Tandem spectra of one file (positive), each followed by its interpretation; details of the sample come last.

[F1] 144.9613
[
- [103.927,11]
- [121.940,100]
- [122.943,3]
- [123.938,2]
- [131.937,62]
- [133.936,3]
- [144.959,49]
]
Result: Likely inorganic or metal-containing ion. It comes off at 9.4 min.

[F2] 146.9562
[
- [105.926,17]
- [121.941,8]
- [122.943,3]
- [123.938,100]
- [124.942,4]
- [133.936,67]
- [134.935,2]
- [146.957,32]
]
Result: Likely inorganic or metal-containing ion. It comes off at 9.7 min.

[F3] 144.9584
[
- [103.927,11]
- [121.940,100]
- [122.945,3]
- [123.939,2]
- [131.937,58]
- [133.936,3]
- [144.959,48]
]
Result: Likely inorganic or metal-containing ion. It comes off at 9.7 min.

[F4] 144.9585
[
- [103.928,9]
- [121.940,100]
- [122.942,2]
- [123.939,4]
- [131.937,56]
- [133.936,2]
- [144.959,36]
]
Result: Likely inorganic or metal-containing ion. It comes off at 9.8 min.

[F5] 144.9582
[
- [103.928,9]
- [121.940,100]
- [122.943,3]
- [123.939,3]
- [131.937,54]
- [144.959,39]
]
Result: Likely inorganic or metal-containing ion. It comes off at 9.7 min.

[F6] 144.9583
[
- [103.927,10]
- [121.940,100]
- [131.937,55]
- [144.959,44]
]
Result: Likely inorganic or metal-containing ion. It comes off at 9.5 min.

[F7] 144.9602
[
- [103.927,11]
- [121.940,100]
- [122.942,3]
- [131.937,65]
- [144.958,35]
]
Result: Likely inorganic or metal-containing ion. It comes off at 9.4 min.

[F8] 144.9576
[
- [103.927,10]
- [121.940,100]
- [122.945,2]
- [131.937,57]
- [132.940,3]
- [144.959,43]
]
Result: Likely inorganic or metal-containing ion. It comes off at 9.3 min.

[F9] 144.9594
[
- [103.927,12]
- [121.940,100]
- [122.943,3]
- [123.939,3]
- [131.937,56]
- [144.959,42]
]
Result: Likely inorganic or metal-containing ion. It comes off at 9.5 min.

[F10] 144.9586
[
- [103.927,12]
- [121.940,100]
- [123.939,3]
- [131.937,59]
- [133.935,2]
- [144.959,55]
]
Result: Likely inorganic or metal-containing ion. It comes off at 9.5 min.

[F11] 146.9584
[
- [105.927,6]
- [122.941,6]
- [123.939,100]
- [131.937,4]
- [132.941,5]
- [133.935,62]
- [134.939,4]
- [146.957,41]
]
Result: Likely inorganic or metal-containing ion. It comes off at 9.4 min.

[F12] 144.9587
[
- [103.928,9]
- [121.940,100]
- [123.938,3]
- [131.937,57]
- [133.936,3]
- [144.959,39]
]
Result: Likely inorganic or metal-containing ion. It comes off at 9.5 min.

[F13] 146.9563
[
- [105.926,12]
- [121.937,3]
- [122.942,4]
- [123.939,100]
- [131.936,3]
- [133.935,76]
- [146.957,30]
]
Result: Likely inorganic or metal-containing ion. It comes off at 9.6 min.

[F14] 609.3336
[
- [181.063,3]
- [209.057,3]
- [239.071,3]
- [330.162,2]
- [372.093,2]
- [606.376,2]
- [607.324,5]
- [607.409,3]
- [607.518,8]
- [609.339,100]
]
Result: Formula: undetermined. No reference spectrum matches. It comes off at 9.4 min.

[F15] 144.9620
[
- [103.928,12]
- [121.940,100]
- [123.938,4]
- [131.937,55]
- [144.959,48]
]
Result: Likely inorganic or metal-containing ion. It comes off at 9.5 min.

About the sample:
Instrument: maXis
Study design: Evaluation of a fecal sampling kit by LC-MS, comparing swab storage solutions of 95% versus 100% ethanol. Kit components (swabs, solutions) and solvents were run as blanks alongside human fecal swab samples.
Run type: blank
Project: 20200205 FecalKit LCMS Evaluation
